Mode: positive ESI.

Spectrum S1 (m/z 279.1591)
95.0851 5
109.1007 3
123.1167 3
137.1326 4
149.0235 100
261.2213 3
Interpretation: Tentatively Dibutyl phthalate, CCCCOC(=O)c1ccccc1C(=O)OCCCC or a related isomer (C16H22O4, [M+H]+). Confidence 0.51. Retention time: 606 s.
Candidates for C16H22O4 [M+H]+, with the chance of each: Dibutyl phthalate, CCCCOC(=O)c1ccccc1C(=O)OCCCC (51%); Diisobutyl phthalate, CC(C)COC(=O)c1ccccc1C(=O)OCC(C)C (7%); MEHP, CCCCC(CC)COC(=O)c1ccccc1C(=O)O (5%); not listed (37%)
Assigned peaks: 95.0851: C7H11+; 149.0235: C8H5O3+

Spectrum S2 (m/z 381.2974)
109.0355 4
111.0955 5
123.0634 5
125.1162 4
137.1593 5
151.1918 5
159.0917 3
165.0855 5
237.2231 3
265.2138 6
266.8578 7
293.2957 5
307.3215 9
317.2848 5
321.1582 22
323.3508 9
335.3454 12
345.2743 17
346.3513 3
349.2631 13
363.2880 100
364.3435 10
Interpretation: Tentative composition C21H42NaO4+. This ion alone may not settle the call. Confidence 0.73. Retention time: 702 s.
Assigned peaks: 265.2138: C15H30NaO2+; 363.2880: C21H40NaO3+ (loss of H2O)

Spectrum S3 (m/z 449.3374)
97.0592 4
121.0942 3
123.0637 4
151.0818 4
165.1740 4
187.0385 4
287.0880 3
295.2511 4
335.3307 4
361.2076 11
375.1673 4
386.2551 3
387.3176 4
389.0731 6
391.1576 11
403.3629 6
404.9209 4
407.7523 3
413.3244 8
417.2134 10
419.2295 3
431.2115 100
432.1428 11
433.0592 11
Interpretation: Tentative composition C26H45N2O4+. A better scan would help confirm this. Much of the strong signal is not assigned to this ion. Retention time: 695 s.

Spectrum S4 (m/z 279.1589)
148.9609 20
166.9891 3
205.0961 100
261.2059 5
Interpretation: The ion is C16H23O4+. A better scan would help confirm this. Much of the strong signal is not assigned to this ion. Retention time: 678 s.

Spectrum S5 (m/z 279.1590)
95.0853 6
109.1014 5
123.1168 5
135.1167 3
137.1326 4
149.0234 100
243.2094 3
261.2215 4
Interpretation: Tentatively Dibutyl phthalate, CCCCOC(=O)c1ccccc1C(=O)OCCCC or a related isomer (C16H22O4, [M+H]+). Confidence 0.51. Retention time: 655 s.
Candidates for C16H22O4 [M+H]+, with the chance of each: Dibutyl phthalate, CCCCOC(=O)c1ccccc1C(=O)OCCCC (51%); Diisobutyl phthalate, CC(C)COC(=O)c1ccccc1C(=O)OCC(C)C (7%); MEHP, CCCCC(CC)COC(=O)c1ccccc1C(=O)O (5%); not listed (37%)
Assigned peaks: 95.0853: C7H11+; 109.1014: C8H13+; 123.1168: C9H15+; 137.1326: C10H17+; 149.0234: C8H5O3+

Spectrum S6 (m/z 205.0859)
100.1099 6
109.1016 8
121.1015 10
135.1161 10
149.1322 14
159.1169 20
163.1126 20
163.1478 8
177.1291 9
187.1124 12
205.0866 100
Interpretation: Tentative composition C12H13O3+. A better scan would help confirm this. Retention time: 685 s.

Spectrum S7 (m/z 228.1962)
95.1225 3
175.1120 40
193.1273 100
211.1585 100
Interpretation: Tentative composition C13H26NO2+. A better scan would help confirm this. Much of the strong signal is not assigned to this ion. Retention time: 615 s.

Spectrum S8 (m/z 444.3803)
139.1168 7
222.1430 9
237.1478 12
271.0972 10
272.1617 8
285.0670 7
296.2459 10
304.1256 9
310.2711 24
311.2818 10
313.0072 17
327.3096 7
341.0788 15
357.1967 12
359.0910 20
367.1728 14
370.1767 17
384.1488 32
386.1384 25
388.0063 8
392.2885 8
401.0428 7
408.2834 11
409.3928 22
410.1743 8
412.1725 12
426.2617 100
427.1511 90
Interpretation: Reads as siloxane background ion. A better scan would help confirm this. Confidence 0.93. Retention time: 613 s.

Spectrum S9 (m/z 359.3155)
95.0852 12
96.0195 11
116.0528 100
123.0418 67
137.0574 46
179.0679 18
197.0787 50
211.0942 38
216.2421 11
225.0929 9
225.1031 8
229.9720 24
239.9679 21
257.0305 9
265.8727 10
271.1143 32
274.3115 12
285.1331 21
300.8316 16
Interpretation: The ion is C21H43O4+. A better scan would help confirm this. Much of the strong signal is not assigned to this ion. Retention time: 704 s.

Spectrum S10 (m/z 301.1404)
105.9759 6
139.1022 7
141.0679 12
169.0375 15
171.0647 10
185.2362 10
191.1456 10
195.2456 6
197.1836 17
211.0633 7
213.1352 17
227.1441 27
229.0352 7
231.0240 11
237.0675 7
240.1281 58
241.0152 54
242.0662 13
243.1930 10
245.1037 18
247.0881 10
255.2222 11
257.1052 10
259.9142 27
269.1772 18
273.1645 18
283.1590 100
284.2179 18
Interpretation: Tentative composition C16H22NaO4+. A better scan would help confirm this. Much of the strong signal is not assigned to this ion. Retention time: 592 s.

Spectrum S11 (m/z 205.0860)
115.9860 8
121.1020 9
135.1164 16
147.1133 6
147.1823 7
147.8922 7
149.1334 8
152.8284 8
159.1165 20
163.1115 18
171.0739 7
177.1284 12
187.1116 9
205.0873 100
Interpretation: Tentative composition C12H13O3+. A better scan would help confirm this. Retention time: 600 s.

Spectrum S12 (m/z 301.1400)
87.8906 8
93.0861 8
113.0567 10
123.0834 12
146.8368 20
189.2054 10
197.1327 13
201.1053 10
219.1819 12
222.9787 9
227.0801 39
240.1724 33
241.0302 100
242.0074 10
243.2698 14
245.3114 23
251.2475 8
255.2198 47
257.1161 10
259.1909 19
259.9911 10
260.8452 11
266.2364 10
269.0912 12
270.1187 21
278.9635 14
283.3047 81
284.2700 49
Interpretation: Tentative composition C16H22NaO4+. This ion alone may not settle the call. Much of the strong signal is not assigned to this ion. Retention time: 627 s.

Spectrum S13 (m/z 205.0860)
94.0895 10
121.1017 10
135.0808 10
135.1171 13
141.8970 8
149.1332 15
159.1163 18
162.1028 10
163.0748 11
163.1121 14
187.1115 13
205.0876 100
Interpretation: Tentative composition C12H13O3+. A better scan would help confirm this. Retention time: 636 s.

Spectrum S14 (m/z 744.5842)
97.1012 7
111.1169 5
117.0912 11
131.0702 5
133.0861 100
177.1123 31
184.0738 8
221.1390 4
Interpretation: Tentatively CCCCCCCCCCCCCCCCOCCOCCOCCOCCOCCOCCOCCOCCOCCOCCOCCO or a related isomer (C38H78O12, [M+NH4]+). Confidence 0.62. Retention time: 588 s.
Candidates for C38H78O12 [M+NH4]+, with the chance of each: CCCCCCCCCCCCCCCCOCCOCCOCCOCCOCCOCCOCCOCCOCCOCCOCCO (62%); not listed (38%)
Assigned peaks: 97.1012: C7H13+; 111.1169: C8H15+; 117.0912: C6H13O2+; 131.0702: C6H11O3+; 133.0861: C6H13O3+; 177.1123: C8H17O4+; 221.1390: C10H21O5+

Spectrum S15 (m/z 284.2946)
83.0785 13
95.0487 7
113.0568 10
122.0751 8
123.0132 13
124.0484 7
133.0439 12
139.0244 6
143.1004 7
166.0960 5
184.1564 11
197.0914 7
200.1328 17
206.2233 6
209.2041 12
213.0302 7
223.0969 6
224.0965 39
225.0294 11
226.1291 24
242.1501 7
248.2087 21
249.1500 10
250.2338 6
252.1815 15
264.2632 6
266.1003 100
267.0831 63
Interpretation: Tentative composition C18H38NO+. Much of the strong signal is not assigned to this ion. Retention time: 621 s.

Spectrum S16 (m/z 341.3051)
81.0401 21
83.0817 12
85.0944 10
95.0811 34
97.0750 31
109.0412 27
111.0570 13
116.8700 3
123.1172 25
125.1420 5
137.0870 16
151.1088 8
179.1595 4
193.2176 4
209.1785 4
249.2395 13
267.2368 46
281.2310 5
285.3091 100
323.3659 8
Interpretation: Tentative composition C21H41O3+. Much of the strong signal is not assigned to this ion. Retention time: 704 s.

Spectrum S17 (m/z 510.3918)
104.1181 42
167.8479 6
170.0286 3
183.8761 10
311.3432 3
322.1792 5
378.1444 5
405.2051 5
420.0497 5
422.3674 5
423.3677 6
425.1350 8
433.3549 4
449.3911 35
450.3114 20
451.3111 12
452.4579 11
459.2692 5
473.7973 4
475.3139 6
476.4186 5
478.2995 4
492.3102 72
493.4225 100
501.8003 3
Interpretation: Tentative composition C26H57NO6P+. A better scan would help confirm this. Much of the strong signal is not assigned to this ion. Retention time: 609 s.

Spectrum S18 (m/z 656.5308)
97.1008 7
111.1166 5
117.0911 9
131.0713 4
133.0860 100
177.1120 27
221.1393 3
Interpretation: Tentatively CCCCCCCCCCCCCCCCOCCOCCOCCOCCOCCOCCOCCOCCOCCO or a related isomer (C34H70O10, [M+NH4]+). Confidence 0.63. Retention time: 609 s.
Candidates for C34H70O10 [M+NH4]+, with the chance of each: CCCCCCCCCCCCCCCCOCCOCCOCCOCCOCCOCCOCCOCCOCCO (63%); not listed (37%)
Assigned peaks: 97.1008: C7H13+; 111.1166: C8H15+; 117.0911: C6H13O2+

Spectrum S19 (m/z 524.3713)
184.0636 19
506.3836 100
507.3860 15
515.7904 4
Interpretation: The ion is C26H55NO7P+. A better scan would help confirm this. Much of the strong signal is not assigned to this ion. Retention time: 623 s.

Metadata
Organism or sample type: Homo sapiens
Mass spectrometer: LTQ Velos ETD
Clinical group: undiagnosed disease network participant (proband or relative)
Material: blood plasma
Method: LC-MS/MS lipidomics, positive mode
Data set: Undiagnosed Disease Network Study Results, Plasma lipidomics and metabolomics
